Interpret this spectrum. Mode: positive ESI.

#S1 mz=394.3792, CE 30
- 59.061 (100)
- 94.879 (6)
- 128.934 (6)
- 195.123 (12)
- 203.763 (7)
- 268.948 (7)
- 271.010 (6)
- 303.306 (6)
Low-mass fragments fit 59.061 C2H7N2+. Formula candidates: C24H48N3O+ 0.44.
